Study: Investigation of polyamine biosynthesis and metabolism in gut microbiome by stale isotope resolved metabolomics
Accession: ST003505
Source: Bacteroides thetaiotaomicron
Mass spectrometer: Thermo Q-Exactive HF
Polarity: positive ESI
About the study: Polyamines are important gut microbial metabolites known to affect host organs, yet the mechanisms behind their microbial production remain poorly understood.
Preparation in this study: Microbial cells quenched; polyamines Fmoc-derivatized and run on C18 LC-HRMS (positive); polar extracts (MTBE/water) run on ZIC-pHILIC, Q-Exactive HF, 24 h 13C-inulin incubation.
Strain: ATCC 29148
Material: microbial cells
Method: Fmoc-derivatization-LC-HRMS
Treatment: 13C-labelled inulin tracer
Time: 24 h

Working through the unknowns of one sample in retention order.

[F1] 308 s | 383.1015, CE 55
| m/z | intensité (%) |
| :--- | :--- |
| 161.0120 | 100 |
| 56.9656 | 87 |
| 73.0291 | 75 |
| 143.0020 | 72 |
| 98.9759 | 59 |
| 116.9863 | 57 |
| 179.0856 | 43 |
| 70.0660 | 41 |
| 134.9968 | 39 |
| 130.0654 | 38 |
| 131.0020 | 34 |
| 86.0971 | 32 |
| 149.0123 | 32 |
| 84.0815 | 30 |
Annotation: Ion formula probably C21H16N2NaO4+. This ion alone may not settle the call.

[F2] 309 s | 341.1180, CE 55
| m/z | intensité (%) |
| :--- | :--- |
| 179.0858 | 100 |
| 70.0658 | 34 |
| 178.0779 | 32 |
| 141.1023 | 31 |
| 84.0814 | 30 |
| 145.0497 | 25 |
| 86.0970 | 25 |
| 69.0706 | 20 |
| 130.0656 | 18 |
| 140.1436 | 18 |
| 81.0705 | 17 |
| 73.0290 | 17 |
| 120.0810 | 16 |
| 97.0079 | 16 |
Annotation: Small ions: 141.1023 C7H13N2O+, 140.1436 C9H18N+, 130.0656 C9H8N+, 120.0810 C8H10N+, 86.0970 C5H12N+, 84.0814 C5H10N+, 81.0705 C6H9+, 73.0290 C3H5O2+, 70.0658 C4H8N+, 69.0706 C5H9+. Commonly read as 130.0656 (indole methylene), 120.0810 (phenylalanine immonium), 86.0970 (leucine or isoleucine immonium), though other structures fit. No confident formula. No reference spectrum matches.

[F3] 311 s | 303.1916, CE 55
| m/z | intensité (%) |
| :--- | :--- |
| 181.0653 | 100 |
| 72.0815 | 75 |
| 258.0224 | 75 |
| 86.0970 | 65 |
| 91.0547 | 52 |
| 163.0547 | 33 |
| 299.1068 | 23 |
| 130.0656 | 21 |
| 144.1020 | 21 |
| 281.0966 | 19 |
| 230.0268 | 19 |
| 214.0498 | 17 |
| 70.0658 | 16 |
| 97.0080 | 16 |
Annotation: Small ions: 91.0547 C7H7+, 86.0970 C5H12N+, 72.0815 C4H10N+, 70.0658 C4H8N+. Commonly read as 91.0547 (benzyl or tropylium), 86.0970 (leucine or isoleucine immonium), 70.0658 (proline immonium), though other structures fit. No confident formula. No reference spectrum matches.

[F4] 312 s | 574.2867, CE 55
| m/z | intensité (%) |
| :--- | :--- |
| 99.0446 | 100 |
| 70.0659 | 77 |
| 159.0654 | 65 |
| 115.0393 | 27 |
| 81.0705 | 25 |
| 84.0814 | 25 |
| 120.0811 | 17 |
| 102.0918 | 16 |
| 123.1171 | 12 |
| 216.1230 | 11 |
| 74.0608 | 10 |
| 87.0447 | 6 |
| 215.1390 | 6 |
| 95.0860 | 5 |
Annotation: Ion formula probably C27H44NO12+. This scan alone may not settle the call.
Fragment ions: 216.1230 = C10H18NO4+ | 159.0654 = C7H11O4+ | 123.1171 = C9H15+ | 115.0393 = C5H7O3+ | 99.0446 = C5H7O2+ | 95.0860 = C7H11+ | 87.0447 = C4H7O2+ | 81.0705 = C6H9+

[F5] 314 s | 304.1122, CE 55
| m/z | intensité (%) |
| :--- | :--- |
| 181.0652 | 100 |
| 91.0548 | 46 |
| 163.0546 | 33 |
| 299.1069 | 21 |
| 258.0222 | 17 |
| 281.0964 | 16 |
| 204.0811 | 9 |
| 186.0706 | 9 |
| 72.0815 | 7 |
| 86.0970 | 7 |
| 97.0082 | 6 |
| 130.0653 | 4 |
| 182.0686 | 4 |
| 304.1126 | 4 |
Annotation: Small ions: 91.0548 C7H7+, 86.0970 C5H12N+, 72.0815 C4H10N+. Commonly read as 91.0548 (benzyl or tropylium), though other structures fit. Tentative formulas, best first: C15H18N3O2S+ 0.46. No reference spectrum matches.

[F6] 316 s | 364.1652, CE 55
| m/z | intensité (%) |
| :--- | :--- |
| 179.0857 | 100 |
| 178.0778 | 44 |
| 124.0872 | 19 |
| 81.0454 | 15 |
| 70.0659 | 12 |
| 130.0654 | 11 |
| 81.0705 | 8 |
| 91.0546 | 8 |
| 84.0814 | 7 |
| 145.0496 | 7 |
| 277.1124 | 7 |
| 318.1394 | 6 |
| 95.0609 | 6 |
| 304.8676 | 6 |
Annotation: Ion formula probably C21H22N3O3+. This ion alone may not settle the call.
Fragment ions: 179.0857 = C14H11+ | 178.0778 = C14H10+• | 130.0654 = C9H8N+ | 124.0872 = C6H10N3+ | 95.0609 = C5H7N2+ | 91.0546 = C7H7+ | 84.0814 = C5H10N+ | 81.0705 = C6H9+ | 81.0454 = C4H5N2+ | 70.0659 = C4H8N+

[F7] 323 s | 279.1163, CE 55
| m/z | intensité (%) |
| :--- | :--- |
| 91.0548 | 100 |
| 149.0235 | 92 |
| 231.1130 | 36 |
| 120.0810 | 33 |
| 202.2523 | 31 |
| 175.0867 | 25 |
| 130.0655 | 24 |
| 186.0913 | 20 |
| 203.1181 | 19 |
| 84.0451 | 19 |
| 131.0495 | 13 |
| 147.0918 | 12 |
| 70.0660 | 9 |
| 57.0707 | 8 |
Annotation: Neutral losses: CH4S to 231.1130. Small ions: 147.0918 C9H11N2+, 130.0655 C9H8N+, 120.0810 C8H10N+, 91.0548 C7H7+, 84.0451 C4H6NO+. Commonly read as 130.0655 (indole methylene), 120.0810 (phenylalanine immonium), 91.0548 (benzyl or tropylium), though other structures fit. No confident formula. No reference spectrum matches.

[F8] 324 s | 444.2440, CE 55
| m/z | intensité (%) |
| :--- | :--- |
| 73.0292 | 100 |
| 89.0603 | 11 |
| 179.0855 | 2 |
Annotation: Ion C18H38NO11+, likely [M+NH4]+ of C18H34O11; structure open.
Ranked candidates for C18H34O11 [M+NH4]+: O=C(O)CCOCCOCCOCCOCCOCCOCCOCCC(=O)O (0.15) | O=COCCOCCOCCOCCOCCOCCOCCOCCOC=O (in silico) (0.14) | something else (0.71)
Fragment ions: 89.0603 = C4H9O2+ | 73.0292 = C3H5O2+

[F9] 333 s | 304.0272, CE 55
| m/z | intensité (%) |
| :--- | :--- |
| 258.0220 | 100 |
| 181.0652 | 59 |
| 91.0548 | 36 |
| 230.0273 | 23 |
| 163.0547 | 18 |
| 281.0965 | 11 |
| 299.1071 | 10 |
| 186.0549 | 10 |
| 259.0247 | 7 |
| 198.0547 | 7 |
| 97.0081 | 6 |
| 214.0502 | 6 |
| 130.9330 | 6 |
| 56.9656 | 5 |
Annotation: Neutral losses: CH2O2 to 258.0220, C2H2O3 to 230.0273. Small ions: 91.0548 C7H7+. Commonly read as 91.0548 (benzyl or tropylium), though other structures fit. No confident formula. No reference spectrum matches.

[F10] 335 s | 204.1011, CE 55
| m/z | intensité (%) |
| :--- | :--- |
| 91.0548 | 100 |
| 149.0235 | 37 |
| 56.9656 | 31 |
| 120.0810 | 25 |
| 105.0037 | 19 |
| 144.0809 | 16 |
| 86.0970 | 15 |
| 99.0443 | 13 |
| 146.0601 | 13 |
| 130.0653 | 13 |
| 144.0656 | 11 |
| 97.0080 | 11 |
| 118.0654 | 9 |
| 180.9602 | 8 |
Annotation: Neutral losses: C2H4O2 to 144.0809. Small ions: 144.0809 C10H10N+, 130.0653 C9H8N+, 120.0810 C8H10N+, 118.0654 C8H8N+, 99.0443 C5H7O2+, 91.0548 C7H7+, 86.0970 C5H12N+. Commonly read as 120.0810 (phenylalanine immonium), 91.0548 (benzyl or tropylium), though other structures fit. No confident formula. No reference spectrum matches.

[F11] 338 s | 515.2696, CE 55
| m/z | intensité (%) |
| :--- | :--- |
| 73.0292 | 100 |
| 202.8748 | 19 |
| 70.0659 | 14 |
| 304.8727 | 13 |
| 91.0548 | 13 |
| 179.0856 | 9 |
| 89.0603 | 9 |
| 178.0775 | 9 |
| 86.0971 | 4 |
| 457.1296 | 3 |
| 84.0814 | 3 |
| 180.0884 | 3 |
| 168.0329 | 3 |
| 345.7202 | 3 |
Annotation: Small ions: 91.0548 C7H7+, 89.0603 C4H9O2+, 73.0292 C3H5O2+. No confident formula. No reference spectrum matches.

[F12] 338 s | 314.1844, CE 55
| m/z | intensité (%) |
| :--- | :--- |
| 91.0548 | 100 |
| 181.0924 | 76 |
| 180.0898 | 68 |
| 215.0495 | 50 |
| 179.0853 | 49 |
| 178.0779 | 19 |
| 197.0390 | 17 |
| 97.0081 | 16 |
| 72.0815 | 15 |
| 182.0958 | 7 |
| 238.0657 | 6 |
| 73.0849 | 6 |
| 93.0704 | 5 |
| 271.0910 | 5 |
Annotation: Small ions: 93.0704 C7H9+, 91.0548 C7H7+, 72.0815 C4H10N+. Commonly read as 91.0548 (benzyl or tropylium), though other structures fit. No confident formula. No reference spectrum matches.

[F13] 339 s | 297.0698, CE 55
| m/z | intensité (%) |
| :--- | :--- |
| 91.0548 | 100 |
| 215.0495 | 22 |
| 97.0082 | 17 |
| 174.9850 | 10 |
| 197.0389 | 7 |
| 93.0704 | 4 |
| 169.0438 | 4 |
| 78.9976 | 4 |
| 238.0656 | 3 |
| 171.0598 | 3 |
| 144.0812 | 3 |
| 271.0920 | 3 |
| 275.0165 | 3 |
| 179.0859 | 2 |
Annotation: Small ions: 91.0548 C7H7+. Commonly read as 91.0548 (benzyl or tropylium), though other structures fit. Tentative formulas, best first: C16H13N2O2S+ 0.19. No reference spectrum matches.

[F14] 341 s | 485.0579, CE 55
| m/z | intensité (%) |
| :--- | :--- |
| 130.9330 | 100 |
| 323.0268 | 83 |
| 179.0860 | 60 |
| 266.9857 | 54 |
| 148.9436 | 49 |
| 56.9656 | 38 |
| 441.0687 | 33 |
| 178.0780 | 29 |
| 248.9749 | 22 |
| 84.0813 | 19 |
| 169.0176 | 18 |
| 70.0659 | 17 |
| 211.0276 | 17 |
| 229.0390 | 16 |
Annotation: Neutral losses: CO2 to 441.0687. Small ions: 84.0813 C5H10N+, 70.0659 C4H8N+. Commonly read as 84.0813 (lysine or pipecolate immonium), 70.0659 (proline immonium), though other structures fit. No confident formula. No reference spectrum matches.

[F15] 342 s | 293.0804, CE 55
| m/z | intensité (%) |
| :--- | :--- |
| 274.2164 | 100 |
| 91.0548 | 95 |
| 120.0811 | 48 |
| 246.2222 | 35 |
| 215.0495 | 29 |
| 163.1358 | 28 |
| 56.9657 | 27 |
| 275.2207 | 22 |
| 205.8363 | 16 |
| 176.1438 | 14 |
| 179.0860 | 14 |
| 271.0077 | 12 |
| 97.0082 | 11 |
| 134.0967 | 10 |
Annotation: Small ions: 134.0967 C9H12N+, 120.0811 C8H10N+, 91.0548 C7H7+. Commonly read as 120.0811 (phenylalanine immonium), 91.0548 (benzyl or tropylium), though other structures fit. No confident formula. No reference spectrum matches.

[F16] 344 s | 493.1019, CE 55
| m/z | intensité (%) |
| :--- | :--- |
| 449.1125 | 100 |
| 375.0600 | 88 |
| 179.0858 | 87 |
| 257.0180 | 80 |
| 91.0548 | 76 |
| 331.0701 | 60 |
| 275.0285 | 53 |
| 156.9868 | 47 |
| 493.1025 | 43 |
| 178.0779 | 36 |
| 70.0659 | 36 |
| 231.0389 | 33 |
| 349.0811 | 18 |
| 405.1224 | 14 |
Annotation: Neutral losses: CO2 to 449.1125. Small ions: 91.0548 C7H7+. Commonly read as 91.0548 (benzyl or tropylium), though other structures fit. No confident formula. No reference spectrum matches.

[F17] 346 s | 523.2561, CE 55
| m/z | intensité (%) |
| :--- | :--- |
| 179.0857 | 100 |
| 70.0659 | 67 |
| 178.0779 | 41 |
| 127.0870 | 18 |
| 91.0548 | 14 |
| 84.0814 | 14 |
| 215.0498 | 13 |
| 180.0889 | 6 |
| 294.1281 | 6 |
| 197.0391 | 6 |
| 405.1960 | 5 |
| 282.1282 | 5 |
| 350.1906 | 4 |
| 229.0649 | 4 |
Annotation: Ion C28H35N4O6+, likely [M+H]+ of C28H34N4O6; structure open.
Ranked candidates for C28H34N4O6 [M+H]+: NCCCCC(NC(=O)C1CCCN1C(=O)CNC(=O)OCC1c2ccccc2-c2ccccc21)C(=O)O (0.49) | something else (0.51)
Fragment ions: 350.1906 = C26H24N+ | 282.1282 = C21H16N+ | 179.0857 = C14H11+ | 178.0779 = C14H10+• | 127.0870 = C6H11N2O+ | 91.0548 = C7H7+ | 84.0814 = C5H10N+ | 70.0659 = C4H8N+

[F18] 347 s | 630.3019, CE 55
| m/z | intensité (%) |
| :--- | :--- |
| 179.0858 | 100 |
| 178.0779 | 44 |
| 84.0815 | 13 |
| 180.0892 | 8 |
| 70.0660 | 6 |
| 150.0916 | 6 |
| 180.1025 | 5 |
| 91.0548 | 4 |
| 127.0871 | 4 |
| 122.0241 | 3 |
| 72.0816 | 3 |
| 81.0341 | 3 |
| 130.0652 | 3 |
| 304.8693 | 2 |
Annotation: Small ions: 150.0916 C9H12NO+, 84.0815 C5H10N+. Tentative formulas, best first: C32H44N3O10+ 0.12. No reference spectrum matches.

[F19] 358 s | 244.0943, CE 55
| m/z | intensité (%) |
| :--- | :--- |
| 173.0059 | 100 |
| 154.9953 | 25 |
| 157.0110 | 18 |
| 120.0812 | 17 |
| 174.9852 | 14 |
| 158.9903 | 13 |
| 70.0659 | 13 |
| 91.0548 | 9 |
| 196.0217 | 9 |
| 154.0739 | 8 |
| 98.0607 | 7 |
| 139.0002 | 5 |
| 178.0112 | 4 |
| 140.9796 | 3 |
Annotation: Composition C12H15NNaO3+; not identified further. This ion alone may not settle the call. Some main peaks are unassigned, so the spectrum may be mixed.

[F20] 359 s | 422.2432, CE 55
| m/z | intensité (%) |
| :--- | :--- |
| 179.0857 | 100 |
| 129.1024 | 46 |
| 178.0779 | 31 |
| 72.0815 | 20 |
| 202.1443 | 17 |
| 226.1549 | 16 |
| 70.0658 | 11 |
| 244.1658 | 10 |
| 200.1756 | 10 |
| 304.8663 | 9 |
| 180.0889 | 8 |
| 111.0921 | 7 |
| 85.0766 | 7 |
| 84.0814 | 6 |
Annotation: Small ions: 129.1024 C6H13N2O+, 111.0921 C6H11N2+, 85.0766 C4H9N2+, 84.0814 C5H10N+, 70.0658 C4H8N+. No confident formula. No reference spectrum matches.

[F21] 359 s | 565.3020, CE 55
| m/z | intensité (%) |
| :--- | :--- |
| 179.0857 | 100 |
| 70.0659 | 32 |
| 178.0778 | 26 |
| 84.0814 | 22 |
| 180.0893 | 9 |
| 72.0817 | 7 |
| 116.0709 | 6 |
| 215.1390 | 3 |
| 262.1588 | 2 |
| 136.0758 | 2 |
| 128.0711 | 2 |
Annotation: Small ions: 116.0709 C5H10NO2+, 84.0814 C5H10N+. Commonly read as 84.0814 (lysine or pipecolate immonium), though other structures fit. No confident formula. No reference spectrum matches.

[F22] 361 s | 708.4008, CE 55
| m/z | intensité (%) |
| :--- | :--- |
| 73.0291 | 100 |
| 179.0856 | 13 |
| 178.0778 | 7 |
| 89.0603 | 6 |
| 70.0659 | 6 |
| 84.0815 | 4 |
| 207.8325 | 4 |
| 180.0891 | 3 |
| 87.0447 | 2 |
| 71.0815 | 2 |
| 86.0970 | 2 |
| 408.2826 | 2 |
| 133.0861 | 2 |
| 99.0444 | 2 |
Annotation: Small ions: 89.0603 C4H9O2+, 73.0291 C3H5O2+. No confident formula. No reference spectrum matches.

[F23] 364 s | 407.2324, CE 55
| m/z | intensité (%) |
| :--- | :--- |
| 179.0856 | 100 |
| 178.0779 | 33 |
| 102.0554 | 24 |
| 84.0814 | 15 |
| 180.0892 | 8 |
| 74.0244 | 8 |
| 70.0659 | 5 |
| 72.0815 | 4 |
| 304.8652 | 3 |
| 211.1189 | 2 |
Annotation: Small ions: 102.0554 C4H8NO2+, 84.0814 C5H10N+, 74.0244 C2H4NO2+. Tentative formulas, best first: C17H35N4O5S+ 0.19. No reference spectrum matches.

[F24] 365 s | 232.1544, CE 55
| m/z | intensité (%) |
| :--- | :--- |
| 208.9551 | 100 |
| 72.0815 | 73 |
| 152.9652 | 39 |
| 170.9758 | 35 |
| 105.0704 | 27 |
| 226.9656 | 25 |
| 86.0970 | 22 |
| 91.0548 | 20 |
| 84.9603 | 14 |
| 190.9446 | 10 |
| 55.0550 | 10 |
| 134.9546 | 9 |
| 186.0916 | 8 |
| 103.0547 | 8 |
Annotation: Ion formula probably C11H22NO4+. Some main peaks are unassigned, so the spectrum may be mixed.

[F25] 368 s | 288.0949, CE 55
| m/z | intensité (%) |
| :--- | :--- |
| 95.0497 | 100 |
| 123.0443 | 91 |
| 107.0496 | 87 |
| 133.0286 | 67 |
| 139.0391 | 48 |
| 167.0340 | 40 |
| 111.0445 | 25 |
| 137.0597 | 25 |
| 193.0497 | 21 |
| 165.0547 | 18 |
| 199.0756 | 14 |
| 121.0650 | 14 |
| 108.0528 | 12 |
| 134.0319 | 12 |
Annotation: Small ions: 139.0391 C7H7O3+, 123.0443 C7H7O2+, 121.0650 C8H9O+, 111.0445 C6H7O2+, 107.0496 C7H7O+, 95.0497 C6H7O+. No confident formula. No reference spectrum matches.

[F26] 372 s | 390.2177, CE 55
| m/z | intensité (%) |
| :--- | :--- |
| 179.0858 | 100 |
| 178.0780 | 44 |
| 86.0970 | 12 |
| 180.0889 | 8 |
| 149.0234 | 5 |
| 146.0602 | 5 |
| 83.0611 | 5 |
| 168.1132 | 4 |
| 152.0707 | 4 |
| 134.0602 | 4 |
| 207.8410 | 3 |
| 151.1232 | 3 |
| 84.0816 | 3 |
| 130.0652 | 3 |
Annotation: Tentative formulas, best first: C24H28N3O2+ 0.89. If right, neutral C24H27N3O2, [M+H]+. Under C24H28N3O2+: peaks explained: 179.0858 C14H11+, 168.1132 C8H14N3O+, 146.0602 C9H8NO+, 86.0970 C5H12N+, 83.0611 C4H7N2+. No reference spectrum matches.

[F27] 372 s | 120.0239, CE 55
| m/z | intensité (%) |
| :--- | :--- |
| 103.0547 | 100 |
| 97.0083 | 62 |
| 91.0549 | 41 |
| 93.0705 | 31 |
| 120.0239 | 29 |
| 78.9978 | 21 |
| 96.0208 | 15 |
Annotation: No confident formula. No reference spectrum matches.

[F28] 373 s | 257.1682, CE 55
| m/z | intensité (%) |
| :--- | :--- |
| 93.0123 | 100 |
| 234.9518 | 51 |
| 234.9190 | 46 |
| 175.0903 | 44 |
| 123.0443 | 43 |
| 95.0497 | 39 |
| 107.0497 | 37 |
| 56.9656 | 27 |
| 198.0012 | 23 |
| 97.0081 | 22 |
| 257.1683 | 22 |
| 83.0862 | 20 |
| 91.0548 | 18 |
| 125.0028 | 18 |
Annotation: Small ions: 95.0497 C6H7O+, 83.0862 C6H11+. No confident formula. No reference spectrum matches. The spectrum may be mixed.

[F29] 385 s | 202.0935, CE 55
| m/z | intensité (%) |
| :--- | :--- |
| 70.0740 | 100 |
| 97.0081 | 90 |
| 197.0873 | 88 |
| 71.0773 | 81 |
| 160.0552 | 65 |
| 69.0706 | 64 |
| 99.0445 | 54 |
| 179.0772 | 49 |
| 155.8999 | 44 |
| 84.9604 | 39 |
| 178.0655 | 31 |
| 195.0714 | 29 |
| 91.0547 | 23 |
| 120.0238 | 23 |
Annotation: No confident formula. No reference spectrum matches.
